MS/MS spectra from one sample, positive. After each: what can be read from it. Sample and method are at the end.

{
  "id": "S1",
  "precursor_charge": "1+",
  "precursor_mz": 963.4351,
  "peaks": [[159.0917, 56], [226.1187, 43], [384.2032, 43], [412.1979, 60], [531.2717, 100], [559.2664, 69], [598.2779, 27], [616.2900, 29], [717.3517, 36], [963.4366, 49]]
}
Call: Small ions: 159.0917 C10H11N2+. Commonly read as 159.0917 (tryptophan immonium), though other structures fit. tR 3.9 min.

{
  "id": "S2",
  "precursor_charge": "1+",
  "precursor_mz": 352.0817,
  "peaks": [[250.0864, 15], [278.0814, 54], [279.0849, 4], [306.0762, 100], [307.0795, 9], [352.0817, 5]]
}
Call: Tentative composition C19H14NO6+. tR 4.0 min.
Assigned peaks: 352.0817 = C19H14NO6+ precursor; 306.0762 = C18H12NO4+ (loss of CH2O2); 278.0814 = C17H12NO3+ (loss of C2H2O3); 250.0864 = C16H12NO2+

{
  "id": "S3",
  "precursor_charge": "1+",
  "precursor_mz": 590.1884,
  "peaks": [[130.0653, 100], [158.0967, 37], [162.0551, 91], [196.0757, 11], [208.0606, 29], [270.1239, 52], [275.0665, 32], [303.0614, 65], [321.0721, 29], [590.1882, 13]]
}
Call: Small ions: 158.0967 C11H12N+, 130.0653 C9H8N+. Commonly read as 130.0653 (indole methylene), though other structures fit. tR 5.0 min.

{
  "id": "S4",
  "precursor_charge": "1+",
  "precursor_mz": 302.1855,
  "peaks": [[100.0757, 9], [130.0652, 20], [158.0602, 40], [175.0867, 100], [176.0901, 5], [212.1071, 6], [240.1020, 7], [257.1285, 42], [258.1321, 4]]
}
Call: Losses from the precursor: C2H7N to 257.1285. Ranked ion formulas (unconfirmed): C17H24N3O2+ (83% of fragment height). If right, neutral C17H23N3O2, [M+H]+. Assuming C17H24N3O2+: peaks explained: 257.1285 C15H17N2O2+, 212.1071 C14H14NO+, 175.0867 C10H11N2O+, 158.0602 C10H8NO+, 130.0652 C9H8N+, 100.0757 C5H10NO+. tR 4.9 min.

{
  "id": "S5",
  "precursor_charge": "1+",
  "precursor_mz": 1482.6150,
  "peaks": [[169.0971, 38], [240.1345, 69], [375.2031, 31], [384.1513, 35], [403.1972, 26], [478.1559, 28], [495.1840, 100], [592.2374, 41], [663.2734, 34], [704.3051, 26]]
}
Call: No annotation. tR 3.8 min.

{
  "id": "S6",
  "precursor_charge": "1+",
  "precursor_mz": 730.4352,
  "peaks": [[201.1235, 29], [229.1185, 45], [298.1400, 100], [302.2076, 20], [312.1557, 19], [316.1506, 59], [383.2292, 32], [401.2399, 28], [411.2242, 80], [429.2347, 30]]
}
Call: Tentative composition C33H60N7O11+. tR 3.6 min.
Assigned peaks: 201.1235 = C9H17N2O3+

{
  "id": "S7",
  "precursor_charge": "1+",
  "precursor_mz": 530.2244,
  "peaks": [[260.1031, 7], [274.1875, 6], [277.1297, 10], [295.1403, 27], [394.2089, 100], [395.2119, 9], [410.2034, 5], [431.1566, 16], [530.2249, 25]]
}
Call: Not annotated. tR 4.0 min.

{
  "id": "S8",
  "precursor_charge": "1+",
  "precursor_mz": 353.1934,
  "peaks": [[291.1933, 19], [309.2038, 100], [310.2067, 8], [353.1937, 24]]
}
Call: Tentative composition C17H30NaO6+. tR 5.6 min.
Assigned peaks: 353.1937 = C17H30NaO6+ precursor; 309.2038 = C16H30NaO4+ (loss of CO2); 291.1933 = C16H28NaO3+ (loss of CH2O3)

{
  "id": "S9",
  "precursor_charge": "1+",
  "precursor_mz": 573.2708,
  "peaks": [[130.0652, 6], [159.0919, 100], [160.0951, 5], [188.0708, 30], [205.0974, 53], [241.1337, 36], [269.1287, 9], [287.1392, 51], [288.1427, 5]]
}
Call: Likely formula C16H18N2O3 ([2M+H]+, ion C32H37N4O6+). Another ion of the same compound would help confirm this. tR 4.4 min.
Assigned peaks: 287.1392 = C16H19N2O3+; 269.1287 = C16H17N2O2+; 241.1337 = C15H17N2O+; 205.0974 = C11H13N2O2+; 188.0708 = C11H10NO2+; 159.0919 = C10H11N2+; 130.0652 = C9H8N+

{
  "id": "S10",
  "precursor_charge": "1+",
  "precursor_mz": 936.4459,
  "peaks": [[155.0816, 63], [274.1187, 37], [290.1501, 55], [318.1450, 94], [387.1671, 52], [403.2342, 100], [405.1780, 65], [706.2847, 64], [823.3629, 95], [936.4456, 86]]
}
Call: Small ions: 155.0816 C7H11N2O2+. tR 3.6 min.

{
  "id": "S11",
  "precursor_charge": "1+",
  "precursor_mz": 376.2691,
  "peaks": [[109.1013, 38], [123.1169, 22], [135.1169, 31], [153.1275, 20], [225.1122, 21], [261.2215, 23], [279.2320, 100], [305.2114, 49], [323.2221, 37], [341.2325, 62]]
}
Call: Tentative composition C19H38NO6+. tR 6.6 min.
Assigned peaks: 341.2325 = C19H33O5+ (loss of H2O + NH3); 323.2221 = C19H31O4+ (loss of 2 H2O + NH3); 305.2114 = C19H29O3+ (loss of H9NO3); 279.2320 = C18H31O2+ (loss of CH7NO4); 261.2215 = C18H29O+; 153.1275 = C10H17O+; 135.1169 = C10H15+; 123.1169 = C9H15+; 109.1013 = C8H13+

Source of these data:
Organism or sample type: Streptomyces sp.
MS platform: Q Exactive
Study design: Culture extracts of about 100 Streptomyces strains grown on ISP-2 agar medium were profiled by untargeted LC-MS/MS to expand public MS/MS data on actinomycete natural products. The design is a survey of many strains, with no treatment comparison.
Medium: ISP-2 agar
Time: 14 days
Material: culture extract
Method: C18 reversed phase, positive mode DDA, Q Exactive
Extract: methanol
Title: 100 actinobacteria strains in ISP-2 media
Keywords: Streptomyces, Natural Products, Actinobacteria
